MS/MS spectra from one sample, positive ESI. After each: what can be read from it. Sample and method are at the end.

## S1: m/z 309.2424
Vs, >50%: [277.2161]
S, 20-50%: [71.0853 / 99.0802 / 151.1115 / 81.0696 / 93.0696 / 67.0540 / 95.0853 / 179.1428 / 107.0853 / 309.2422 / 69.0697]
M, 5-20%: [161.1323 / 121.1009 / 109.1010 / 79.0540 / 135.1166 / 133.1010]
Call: Losses from the precursor: CH4O to 277.2161. Main product ions: 277.2161 C18H29O2+, 151.1115 C10H15O+, 99.0802 C6H11O+, 71.0853 C5H11+. Likely the lipid FA 18:3;O methyl ester (C19H32O3, [M+H]+). tR 655 s.

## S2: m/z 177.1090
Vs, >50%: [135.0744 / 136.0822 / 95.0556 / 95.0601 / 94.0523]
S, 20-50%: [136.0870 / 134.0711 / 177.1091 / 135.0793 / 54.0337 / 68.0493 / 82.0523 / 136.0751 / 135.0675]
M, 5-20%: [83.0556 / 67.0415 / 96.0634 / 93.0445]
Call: Fragments with one fitting formula: 95.0601 C5H7N2+, 68.0493 C4H6N+, 54.0337 C3H4N+. No formula scored well. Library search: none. tR 661 s.

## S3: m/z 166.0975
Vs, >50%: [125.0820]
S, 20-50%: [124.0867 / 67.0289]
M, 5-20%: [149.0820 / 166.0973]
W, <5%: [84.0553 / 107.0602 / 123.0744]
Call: Losses from the precursor: C2H2O to 124.0867. Ion formula probably C8H12N3O+. This spectrum alone may not be enough to confirm it. Much of the strong signal is not assigned to this ion. tR 664 s.

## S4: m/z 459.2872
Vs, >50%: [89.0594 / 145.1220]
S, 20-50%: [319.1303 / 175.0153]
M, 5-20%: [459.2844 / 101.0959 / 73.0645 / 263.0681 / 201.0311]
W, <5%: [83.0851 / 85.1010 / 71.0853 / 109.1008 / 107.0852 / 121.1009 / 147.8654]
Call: Tentative formulas, best first: C24H44O6P+ 0.81; C26H44KO4+ 0.11. If right, neutral C24H43O6P, [M+H]+. If C24H44O6P+: fragment formulas: 319.1303 C14H24O6P+, 263.0681 C10H16O6P+, 175.0153 C6H8O4P+, 145.1220 C8H17O2+, 101.0959 C6H13O+, 73.0645 C4H9O+. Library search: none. tR 679 s.

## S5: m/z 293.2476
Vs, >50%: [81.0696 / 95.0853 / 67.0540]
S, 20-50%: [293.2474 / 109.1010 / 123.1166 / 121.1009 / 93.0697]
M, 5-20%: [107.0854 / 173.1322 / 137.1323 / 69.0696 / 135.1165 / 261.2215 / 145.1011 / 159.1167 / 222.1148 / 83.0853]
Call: Losses from the precursor: CH4O to 261.2215. Assigned ions: 109.1010 C8H13+, 95.0853 C7H11+, 81.0696 C6H9+, 67.0540 C5H7+. A weak lead: FA 18:3 methyl ester, C19H32O2, [M+H]+. tR 684 s.

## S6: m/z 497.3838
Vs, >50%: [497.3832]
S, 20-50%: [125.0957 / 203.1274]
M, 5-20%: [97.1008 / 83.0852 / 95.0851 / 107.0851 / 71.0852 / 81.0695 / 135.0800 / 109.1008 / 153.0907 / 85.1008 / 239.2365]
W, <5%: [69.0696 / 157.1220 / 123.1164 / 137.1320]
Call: Ion formula probably C29H53O6+. tR 687 s.

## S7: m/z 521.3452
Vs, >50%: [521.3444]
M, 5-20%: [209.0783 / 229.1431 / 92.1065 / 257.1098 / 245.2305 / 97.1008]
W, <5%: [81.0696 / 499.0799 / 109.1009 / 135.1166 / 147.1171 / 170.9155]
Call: Ion formula probably C28H50NaO7+. tR 690 s.

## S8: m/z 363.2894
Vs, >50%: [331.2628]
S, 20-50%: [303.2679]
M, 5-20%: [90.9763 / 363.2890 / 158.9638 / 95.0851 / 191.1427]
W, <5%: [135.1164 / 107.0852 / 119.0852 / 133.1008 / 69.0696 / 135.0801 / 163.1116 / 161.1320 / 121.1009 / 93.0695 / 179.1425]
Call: Losses from the precursor: CH4O to 331.2628, C2H4O2 to 303.2679. Fragments: 331.2628 C22H35O2+, 303.2679 C21H35O+, 191.1427 C13H19O+, 95.0851 C7H11+. C23H39O3+; most likely C23H38O3 as [M+H]+. No structure assigned. tR 692 s.

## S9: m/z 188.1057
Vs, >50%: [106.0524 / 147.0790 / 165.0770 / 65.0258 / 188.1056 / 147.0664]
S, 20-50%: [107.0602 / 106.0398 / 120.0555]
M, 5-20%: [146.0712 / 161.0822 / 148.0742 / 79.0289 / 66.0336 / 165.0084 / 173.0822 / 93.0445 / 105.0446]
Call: Fragments with one fitting formula: 173.0822 C9H9N4+, 161.0822 C8H9N4+, 147.0664 C7H7N4+, 146.0712 C8H8N3+, 120.0555 C6H6N3+, 66.0336 C4H4N+. No formula scored well. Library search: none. tR 693 s.

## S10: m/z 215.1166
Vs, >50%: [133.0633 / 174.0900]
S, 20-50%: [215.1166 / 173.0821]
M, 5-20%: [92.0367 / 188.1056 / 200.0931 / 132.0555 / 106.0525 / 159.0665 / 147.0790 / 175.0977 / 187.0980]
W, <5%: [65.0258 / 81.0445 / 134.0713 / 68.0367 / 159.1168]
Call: Losses from the precursor: HCN to 188.1056. Fragments with one fitting formula: 173.0821 C9H9N4+, 159.0665 C8H7N4+. No formula scored well. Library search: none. tR 693 s.

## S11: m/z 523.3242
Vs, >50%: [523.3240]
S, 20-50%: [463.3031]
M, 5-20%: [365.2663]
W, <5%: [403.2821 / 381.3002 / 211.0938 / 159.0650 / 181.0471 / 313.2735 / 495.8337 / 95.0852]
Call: Losses from the precursor: C2H4O2 to 463.3031. C27H48NaO8+; most likely C27H48O8 as [M+Na]+. No structure assigned. tR 693 s.
Chance of each structure for C27H48O8 [M+Na]+: 0.30 2,3-diacetyloxypropyl 12-acetyloxyoctadecanoate, CCCCCCC(CCCCCCCCCCC(=O)OCC(COC(C)=O)OC(C)=O)OC(C)=O | 0.13 1,3-diacetyloxypropan-2-yl 12-acetyloxyoctadecanoate, CCCCCCC(CCCCCCCCCCC(=O)OC(COC(C)=O)COC(C)=O)OC(C)=O | 0.10 CCCCCCCC(CCCCCCCCCC(=O)OCC(COC(C)=O)OC(C)=O)OC(C)=O | 0.05 2,3-diacetyloxypropyl 10-acetyloxyoctadecanoate, CCCCCCCCC(CCCCCCCCC(=O)OCC(COC(C)=O)OC(C)=O)OC(C)=O | 0.04 2,3-diacetyloxypropyl 3-acetyloxyoctadecanoate, CCCCCCCCCCCCCCCC(CC(=O)OCC(COC(C)=O)OC(C)=O)OC(C)=O | 0.38 none of these

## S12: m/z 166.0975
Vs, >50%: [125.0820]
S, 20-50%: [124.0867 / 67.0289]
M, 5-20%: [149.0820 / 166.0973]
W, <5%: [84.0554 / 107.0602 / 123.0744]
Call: Losses from the precursor: C2H2O to 124.0867. Ion formula probably C8H12N3O+. This spectrum alone may not be enough to confirm it. Much of the strong signal is not assigned to this ion. tR 696 s.

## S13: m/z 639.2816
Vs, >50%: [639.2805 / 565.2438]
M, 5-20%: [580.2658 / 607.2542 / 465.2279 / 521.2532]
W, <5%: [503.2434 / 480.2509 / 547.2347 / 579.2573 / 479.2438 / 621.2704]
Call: Losses from the precursor: CH4O to 607.2542. Peaks explained: 607.2542 C35H35N4O6+, 565.2438 C33H33N4O5+, 465.2279 C29H29N4O2+. Ion formula probably C36H39N4O7+. tR 697 s.

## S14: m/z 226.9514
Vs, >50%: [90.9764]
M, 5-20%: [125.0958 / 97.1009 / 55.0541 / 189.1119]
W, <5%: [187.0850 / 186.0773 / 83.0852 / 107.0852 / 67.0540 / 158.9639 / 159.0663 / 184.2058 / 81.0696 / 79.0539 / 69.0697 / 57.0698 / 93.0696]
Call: No formula scored well. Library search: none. tR 698 s.

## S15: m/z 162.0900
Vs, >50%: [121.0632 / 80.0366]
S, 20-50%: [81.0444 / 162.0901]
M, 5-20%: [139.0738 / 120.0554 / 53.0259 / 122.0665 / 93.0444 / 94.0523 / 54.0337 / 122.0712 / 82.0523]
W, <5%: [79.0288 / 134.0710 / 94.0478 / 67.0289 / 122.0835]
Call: Fragments with one fitting formula: 122.0712 C6H8N3+, 120.0554 C6H6N3+, 93.0444 C5H5N2+, 54.0337 C3H4N+. No formula scored well. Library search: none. tR 701 s.

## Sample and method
Mass spectrometer: Orbitrap Fusion Lumos
Preparation in this study: Solid-phase extracted (PPL) marine DOM and algal extracts, reversed-phase LC-MS/MS in positive mode on Orbitrap Fusion Lumos.
This injection: method: positive mode, MS2, Orbitrap Fusion Lumos; material: algal extract mixed with marine dissolved organic matter
Project: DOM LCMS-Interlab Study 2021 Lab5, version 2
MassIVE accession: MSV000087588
